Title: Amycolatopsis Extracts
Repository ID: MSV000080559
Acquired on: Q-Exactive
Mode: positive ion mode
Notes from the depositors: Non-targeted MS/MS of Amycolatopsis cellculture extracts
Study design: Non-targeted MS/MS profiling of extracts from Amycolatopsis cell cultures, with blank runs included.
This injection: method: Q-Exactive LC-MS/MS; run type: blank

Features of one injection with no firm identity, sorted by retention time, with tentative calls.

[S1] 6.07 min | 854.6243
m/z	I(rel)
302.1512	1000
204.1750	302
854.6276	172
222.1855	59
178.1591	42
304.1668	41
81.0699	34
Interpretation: Ion formula probably C42H89NNaO14+. Another ion of the same compound would help confirm this.

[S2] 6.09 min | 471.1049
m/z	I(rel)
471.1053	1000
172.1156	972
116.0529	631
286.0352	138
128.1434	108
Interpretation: Probably not a sample metabolite as such: aluminium adduct ion, AlC17H25O12Na+.

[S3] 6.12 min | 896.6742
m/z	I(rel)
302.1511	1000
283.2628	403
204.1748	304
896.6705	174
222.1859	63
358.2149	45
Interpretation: Ion formula probably C45H95NNaO14+. Another ion of the same compound would help confirm this.
Assigned peaks: m/z 896.6705 C45H95NNaO14+ precursor | m/z 283.2628 C18H35O2+

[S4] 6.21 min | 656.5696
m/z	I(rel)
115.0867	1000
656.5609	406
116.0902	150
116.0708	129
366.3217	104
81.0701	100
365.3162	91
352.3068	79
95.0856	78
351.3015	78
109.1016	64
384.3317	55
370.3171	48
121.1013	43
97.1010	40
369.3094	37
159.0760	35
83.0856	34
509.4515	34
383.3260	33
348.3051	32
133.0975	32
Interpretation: Likely formula C38H74N2O6 ([M+H]+, ion C38H75N2O6+). The selected precursor is its M+1 isotope peak.

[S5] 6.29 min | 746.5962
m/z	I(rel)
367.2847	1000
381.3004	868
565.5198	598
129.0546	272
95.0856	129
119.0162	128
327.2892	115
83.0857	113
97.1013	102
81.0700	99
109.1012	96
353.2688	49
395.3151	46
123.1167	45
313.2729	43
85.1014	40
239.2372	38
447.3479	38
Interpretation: By mass alone: 97.1013 C7H13+, 83.0857 C6H11+. Formula candidates: C45H80NO7+ 0.29.

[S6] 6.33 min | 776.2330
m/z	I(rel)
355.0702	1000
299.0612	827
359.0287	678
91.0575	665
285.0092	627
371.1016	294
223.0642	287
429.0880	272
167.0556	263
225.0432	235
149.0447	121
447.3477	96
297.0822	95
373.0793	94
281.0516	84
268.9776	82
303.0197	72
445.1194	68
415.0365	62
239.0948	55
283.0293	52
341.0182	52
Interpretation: Reads as siloxane background ion.

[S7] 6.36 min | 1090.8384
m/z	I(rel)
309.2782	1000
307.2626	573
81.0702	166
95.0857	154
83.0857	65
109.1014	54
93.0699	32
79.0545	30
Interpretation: Ion formula probably C60H116NO15+.
Assigned peaks: m/z 309.2782 C20H37O2+ | m/z 307.2626 C20H35O2+ | m/z 109.1014 C8H13+ | m/z 95.0857 C7H11+ | m/z 83.0857 C6H11+ | m/z 81.0702 C6H9+
Ranked candidates for C60H112O15 [M+NH4]+: CCCCCC=CCC=CCCCCCCCC(=O)OCCOCCOCCOCCOCCOCCOCCOCCOCCOCCOCCOCCOC(=O)CCCCCCCC=CCCCCCCCC (in silico): 12% | not listed: 88%

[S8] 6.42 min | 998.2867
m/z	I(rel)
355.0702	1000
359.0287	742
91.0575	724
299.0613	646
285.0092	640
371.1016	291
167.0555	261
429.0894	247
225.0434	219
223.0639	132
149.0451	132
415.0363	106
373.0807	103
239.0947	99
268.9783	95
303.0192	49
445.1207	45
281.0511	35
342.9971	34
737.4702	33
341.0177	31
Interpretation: Reads as siloxane background ion.

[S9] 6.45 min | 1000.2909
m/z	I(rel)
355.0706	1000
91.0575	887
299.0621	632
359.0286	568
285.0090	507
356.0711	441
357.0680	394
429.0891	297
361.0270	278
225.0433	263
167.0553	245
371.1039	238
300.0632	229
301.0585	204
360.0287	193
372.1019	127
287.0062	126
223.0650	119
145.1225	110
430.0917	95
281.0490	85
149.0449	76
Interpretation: Reads as siloxane background ion.

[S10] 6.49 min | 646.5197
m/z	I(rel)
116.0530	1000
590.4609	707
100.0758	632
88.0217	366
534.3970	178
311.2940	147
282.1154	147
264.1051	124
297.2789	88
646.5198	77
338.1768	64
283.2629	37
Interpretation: Ion formula probably C34H73NNaO8+. Another ion of the same compound would help confirm this.

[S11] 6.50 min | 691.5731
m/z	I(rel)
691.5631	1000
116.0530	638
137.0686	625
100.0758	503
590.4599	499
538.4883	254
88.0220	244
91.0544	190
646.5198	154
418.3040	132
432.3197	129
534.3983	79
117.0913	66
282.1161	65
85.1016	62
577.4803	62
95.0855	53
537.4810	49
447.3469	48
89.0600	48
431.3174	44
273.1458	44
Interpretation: Precursor loses C2H7N to 646.5198. By mass alone: 89.0600 C4H9O2+, 85.1016 C6H13+.

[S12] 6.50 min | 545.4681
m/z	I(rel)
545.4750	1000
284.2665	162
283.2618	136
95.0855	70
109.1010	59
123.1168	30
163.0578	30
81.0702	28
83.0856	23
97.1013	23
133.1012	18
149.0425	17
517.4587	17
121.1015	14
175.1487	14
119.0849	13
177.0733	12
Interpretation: By mass alone: 97.1013 C7H13+, 83.0856 C6H11+.

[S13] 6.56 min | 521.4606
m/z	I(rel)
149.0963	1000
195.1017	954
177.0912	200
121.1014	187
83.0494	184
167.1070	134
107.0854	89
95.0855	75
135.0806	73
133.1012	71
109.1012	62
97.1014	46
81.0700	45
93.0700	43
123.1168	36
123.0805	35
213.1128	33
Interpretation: Ion formula probably C33H61O4+.
Assigned peaks: m/z 195.1017 C11H15O3+ | m/z 177.0912 C11H13O2+ | m/z 167.1070 C10H15O2+ | m/z 149.0963 C10H13O+ | m/z 135.0806 C9H11O+ | m/z 133.1012 C10H13+ | m/z 121.1014 C9H13+ | m/z 109.1012 C8H13+ | m/z 107.0854 C8H11+ | m/z 97.1014 C7H13+ | m/z 95.0855 C7H11+ | m/z 93.0700 C7H9+ | m/z 83.0494 C5H7O+ | m/z 81.0700 C6H9+

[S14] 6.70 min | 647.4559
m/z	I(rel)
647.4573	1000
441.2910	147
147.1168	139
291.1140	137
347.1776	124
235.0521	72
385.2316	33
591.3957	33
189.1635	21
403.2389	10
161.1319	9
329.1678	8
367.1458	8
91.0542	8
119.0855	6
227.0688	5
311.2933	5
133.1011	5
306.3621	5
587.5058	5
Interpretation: [M+H]+ of C42H63O3P; best candidate, uncertain: Irgafos 168, CC(C)(C)c1ccc(OP(Oc2ccc(C(C)(C)C)cc2C(C)(C)C)Oc2ccc(C(C)(C)C)cc2C(C)(C)C)c(C(C)(C)C)c1.
Assigned peaks: m/z 647.4573 C42H64O3P+ precursor | m/z 591.3957 C38H56O3P+ loss of C4H8 | m/z 403.2389 C24H36O3P+ | m/z 367.1458 C22H24O3P+ | m/z 291.1140 C16H20O3P+ | m/z 235.0521 C12H12O3P+ | m/z 189.1635 C14H21+ | m/z 161.1319 C12H17+ | m/z 147.1168 C11H15+ | m/z 91.0542 C7H7+
Ranked candidates for C42H63O3P [M+H]+: Irgafos 168, CC(C)(C)c1ccc(OP(Oc2ccc(C(C)(C)C)cc2C(C)(C)C)Oc2ccc(C(C)(C)C)cc2C(C)(C)C)c(C(C)(C)C)c1: 62% | tris(3,5-ditert-butylphenyl) phosphite, CC(C)(C)c1cc(OP(Oc2cc(C(C)(C)C)cc(C(C)(C)C)c2)Oc2cc(C(C)(C)C)cc(C(C)(C)C)c2)cc(C(C)(C)C)c1: 4% | not listed: 34%

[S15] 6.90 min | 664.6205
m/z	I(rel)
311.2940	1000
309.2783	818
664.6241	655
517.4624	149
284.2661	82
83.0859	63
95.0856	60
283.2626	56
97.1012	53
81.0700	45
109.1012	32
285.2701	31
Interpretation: Likely formula C42H82NO4 ([M]+, ion C42H82NO4+). This scan alone may not settle the call.
Assigned peaks: m/z 664.6241 C42H82NO4+ precursor | m/z 311.2940 C20H39O2+ | m/z 309.2783 C20H37O2+ | m/z 283.2626 C18H35O2+ | m/z 97.1012 C7H13+ | m/z 95.0856 C7H11+ | m/z 83.0859 C6H11+ | m/z 81.0700 C6H9+
Ranked candidates for C42H82NO4 [M]+: CCCCCCCCC=CCCCCCCCC(=O)OCC[N+](C)(C)CCOC(=O)CCCCCCCCCCCCCCCCC (in silico): 15% | not listed: 85%

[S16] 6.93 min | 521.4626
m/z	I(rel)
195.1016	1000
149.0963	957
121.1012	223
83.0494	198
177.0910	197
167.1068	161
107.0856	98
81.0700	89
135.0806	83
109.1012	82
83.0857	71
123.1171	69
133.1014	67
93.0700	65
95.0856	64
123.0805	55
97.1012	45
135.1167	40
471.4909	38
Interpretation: Ion formula probably C33H61O4+.
Assigned peaks: m/z 195.1016 C11H15O3+ | m/z 177.0910 C11H13O2+ | m/z 167.1068 C10H15O2+ | m/z 149.0963 C10H13O+ | m/z 135.1167 C10H15+ | m/z 135.0806 C9H11O+ | m/z 133.1014 C10H13+ | m/z 123.1171 C9H15+ | m/z 123.0805 C8H11O+ | m/z 121.1012 C9H13+ | m/z 109.1012 C8H13+ | m/z 107.0856 C8H11+ | m/z 97.1012 C7H13+ | m/z 95.0856 C7H11+ | m/z 93.0700 C7H9+ | m/z 83.0857 C6H11+ | m/z 83.0494 C5H7O+ | m/z 81.0700 C6H9+

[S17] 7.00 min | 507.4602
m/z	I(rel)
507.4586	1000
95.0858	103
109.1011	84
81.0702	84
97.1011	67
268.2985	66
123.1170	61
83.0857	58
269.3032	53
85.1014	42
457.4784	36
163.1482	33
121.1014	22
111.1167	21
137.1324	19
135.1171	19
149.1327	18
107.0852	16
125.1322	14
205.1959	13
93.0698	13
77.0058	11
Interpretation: By mass alone: 125.1322 C9H17+, 111.1167 C8H15+, 97.1011 C7H13+, 85.1014 C6H13+, 83.0857 C6H11+.

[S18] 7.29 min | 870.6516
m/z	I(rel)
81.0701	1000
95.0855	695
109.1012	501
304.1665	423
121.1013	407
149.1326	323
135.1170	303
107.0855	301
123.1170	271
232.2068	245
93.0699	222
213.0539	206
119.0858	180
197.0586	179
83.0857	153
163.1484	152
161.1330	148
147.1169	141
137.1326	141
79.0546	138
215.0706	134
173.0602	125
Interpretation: By mass alone: 83.0857 C6H11+.

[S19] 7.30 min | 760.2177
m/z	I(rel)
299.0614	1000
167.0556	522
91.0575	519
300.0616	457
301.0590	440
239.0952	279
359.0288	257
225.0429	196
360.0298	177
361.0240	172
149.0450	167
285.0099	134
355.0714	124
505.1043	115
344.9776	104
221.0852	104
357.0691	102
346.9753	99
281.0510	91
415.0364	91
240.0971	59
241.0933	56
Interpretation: Reads as siloxane background ion.

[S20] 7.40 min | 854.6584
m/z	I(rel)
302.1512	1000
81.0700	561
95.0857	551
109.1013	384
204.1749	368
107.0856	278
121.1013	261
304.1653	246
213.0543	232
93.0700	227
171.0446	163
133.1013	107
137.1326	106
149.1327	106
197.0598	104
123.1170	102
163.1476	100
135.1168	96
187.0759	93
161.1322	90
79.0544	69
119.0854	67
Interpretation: No confident match or formula.

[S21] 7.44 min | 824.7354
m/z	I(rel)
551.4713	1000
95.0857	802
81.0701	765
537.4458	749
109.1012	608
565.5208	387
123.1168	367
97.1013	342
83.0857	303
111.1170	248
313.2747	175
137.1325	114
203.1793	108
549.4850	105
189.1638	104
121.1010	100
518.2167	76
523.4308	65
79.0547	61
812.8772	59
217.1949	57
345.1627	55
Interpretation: By mass alone: 111.1170 C8H15+, 97.1013 C7H13+, 83.0857 C6H11+. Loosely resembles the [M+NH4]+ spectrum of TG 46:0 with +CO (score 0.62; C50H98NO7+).

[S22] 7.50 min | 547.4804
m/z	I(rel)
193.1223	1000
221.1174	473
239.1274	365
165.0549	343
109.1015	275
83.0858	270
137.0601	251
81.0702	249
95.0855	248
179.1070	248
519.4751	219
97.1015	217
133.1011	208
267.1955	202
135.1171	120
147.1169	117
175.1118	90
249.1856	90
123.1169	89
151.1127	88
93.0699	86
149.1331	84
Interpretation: By mass alone: 97.1015 C7H13+, 83.0858 C6H11+.
